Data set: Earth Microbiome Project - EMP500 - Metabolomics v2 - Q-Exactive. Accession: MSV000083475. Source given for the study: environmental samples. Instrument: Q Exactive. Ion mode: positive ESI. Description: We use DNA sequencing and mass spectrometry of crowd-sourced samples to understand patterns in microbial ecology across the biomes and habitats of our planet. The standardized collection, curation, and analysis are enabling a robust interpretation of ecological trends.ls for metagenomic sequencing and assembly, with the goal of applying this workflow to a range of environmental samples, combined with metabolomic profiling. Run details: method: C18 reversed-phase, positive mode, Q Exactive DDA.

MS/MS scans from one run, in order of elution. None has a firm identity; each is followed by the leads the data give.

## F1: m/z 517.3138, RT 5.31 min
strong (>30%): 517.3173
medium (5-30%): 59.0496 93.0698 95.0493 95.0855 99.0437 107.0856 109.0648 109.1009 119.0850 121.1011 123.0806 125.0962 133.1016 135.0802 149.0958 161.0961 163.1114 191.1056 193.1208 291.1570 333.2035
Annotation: Low-mass fragments fit 163.1114 C11H15O+, 149.0958 C10H13O+, 135.0802 C9H11O+, 133.1016 C10H13+, 125.0962 C8H13O+, 123.0806 C8H11O+, 121.1011 C9H13+, 109.1009 C8H13+, 109.0648 C7H9O+, 107.0856 C8H11+, 99.0437 C5H7O2+, 95.0855 C7H11+, 95.0493 C6H7O+, 93.0698 C7H9+, 59.0496 C3H7O+. Candidate ion formulas, none certain: C28H46NaO7+ 0.22. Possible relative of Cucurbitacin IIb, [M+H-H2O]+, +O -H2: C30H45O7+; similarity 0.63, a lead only.

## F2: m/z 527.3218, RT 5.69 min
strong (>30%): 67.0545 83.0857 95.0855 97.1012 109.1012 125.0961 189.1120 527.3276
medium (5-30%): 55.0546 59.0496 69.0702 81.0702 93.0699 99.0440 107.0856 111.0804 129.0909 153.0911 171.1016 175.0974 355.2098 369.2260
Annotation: C29H43N4O5+; most likely C29H42N4O5 as [M+H]+. No structure assigned. A better scan would help confirm this.
Assigned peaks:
55.0546 = C4H7+
59.0496 = C3H7O+
67.0545 = C5H7+
69.0702 = C5H9+
81.0702 = C6H9+
83.0857 = C6H11+
93.0699 = C7H9+
95.0855 = C7H11+
97.1012 = C7H13+
99.0440 = C5H7O2+
107.0856 = C8H11+
109.1012 = C8H13+
111.0804 = C7H11O+
125.0961 = C8H13O+
129.0909 = C7H13O2+
153.0911 = C9H13O2+
171.1016 = C9H15O3+
189.1120 = C9H17O4+
355.2098 = C17H29N3O5+•
369.2260 = C18H31N3O5+•
527.3276 = precursor

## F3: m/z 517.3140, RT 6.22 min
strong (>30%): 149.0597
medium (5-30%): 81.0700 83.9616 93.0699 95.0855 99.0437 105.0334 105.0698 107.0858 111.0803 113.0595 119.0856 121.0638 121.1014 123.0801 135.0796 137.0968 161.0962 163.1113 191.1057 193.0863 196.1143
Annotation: Low-mass fragments fit 163.1113 C11H15O+, 123.0801 C8H11O+, 121.1014 C9H13+, 119.0856 C9H11+, 113.0595 C6H9O2+, 111.0803 C7H11O+, 107.0858 C8H11+, 105.0698 C8H9+, 99.0437 C5H7O2+, 95.0855 C7H11+, 93.0699 C7H9+, 81.0700 C6H9+.

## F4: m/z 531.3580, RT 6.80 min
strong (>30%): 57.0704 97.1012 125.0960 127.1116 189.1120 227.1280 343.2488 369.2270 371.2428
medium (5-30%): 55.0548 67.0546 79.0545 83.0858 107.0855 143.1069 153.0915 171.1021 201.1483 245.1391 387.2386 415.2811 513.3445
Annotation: Low-mass fragments fit 153.0915 C9H13O2+, 143.1069 C8H15O2+, 127.1116 C8H15O+, 125.0960 C8H13O+, 107.0855 C8H11+, 97.1012 C7H13+, 83.0858 C6H11+, 79.0545 C6H7+, 67.0546 C5H7+.

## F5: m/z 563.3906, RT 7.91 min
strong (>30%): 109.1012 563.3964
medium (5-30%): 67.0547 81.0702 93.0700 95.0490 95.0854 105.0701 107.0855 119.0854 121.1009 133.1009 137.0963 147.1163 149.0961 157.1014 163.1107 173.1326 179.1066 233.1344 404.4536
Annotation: Best ion formula, uncertain: C40H51O2+.
Chance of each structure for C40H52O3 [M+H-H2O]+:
CC(C#CC1=C(C)C=CCC1(C)C)=CC=CC(C)=CC=CC=C(C)C=CC=C(C)C(O)=CC(=O)C1(C)CC(O)CC1(C)C (in silico) (7%)
CC(C#CC1=C(C)C=CCC1(C)C)=CC=CC(C)=CC=CC=C(C)C=CC=C(C)C(=O)CC1(O)C(C)CC(=O)CC1(C)C (in silico) (5%)
none of these (88%)
Assigned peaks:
67.0547 = C5H7+
81.0702 = C6H9+
93.0700 = C7H9+
95.0490 = C6H7O+
95.0854 = C7H11+
105.0701 = C8H9+
107.0855 = C8H11+
109.1012 = C8H13+
119.0854 = C9H11+
121.1009 = C9H13+
133.1009 = C10H13+
137.0963 = C9H13O+
147.1163 = C11H15+
149.0961 = C10H13O+
157.1014 = C12H13+
163.1107 = C11H15O+
173.1326 = C13H17+
179.1066 = C11H15O2+

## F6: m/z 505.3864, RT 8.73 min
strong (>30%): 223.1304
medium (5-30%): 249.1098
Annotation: Candidate ion formulas, none certain: C29H54NaO5+ 0.11.

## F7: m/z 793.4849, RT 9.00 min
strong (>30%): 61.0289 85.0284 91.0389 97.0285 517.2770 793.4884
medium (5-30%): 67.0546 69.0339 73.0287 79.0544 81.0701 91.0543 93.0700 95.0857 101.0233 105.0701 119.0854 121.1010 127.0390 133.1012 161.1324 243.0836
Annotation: Low-mass fragments fit 161.1324 C12H17+, 133.1012 C10H13+, 127.0390 C6H7O3+, 121.1010 C9H13+, 119.0854 C9H11+, 105.0701 C8H9+, 101.0233 C4H5O3+, 97.0285 C5H5O2+, 95.0857 C7H11+, 93.0700 C7H9+, 91.0543 C7H7+, 91.0389 C3H7O3+, 85.0284 C4H5O2+, 81.0701 C6H9+, 79.0544 C6H7+, 73.0287 C3H5O2+, 69.0339 C4H5O+, 67.0546 C5H7+, 61.0289 C2H5O2+. Commonly read as 91.0543 (benzyl or tropylium), though other structures fit.

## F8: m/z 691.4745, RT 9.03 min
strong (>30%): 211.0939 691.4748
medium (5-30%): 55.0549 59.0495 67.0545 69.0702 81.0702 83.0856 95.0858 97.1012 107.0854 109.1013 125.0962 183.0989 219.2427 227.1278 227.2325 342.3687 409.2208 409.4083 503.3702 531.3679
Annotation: Best ion formula, uncertain: C38H68NaO9+.
Assigned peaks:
55.0549 = C4H7+
59.0495 = C3H7O+
67.0545 = C5H7+
69.0702 = C5H9+
81.0702 = C6H9+
83.0856 = C6H11+
95.0858 = C7H11+
97.1012 = C7H13+
107.0854 = C8H11+
109.1013 = C8H13+
125.0962 = C8H13O+
183.0989 = C8H16NaO3+
211.0939 = C9H16NaO4+
227.1278 = C12H19O4+
503.3702 = C29H52NaO5+ loss of C9H16O4
691.4748 = precursor

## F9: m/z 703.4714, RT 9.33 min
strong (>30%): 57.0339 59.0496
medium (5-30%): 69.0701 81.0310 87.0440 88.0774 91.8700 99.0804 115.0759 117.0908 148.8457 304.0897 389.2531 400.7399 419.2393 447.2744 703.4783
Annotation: Low-mass fragments fit 117.0908 C6H13O2+, 99.0804 C6H11O+, 87.0440 C4H7O2+, 69.0701 C5H9+, 59.0496 C3H7O+, 57.0339 C3H5O+.
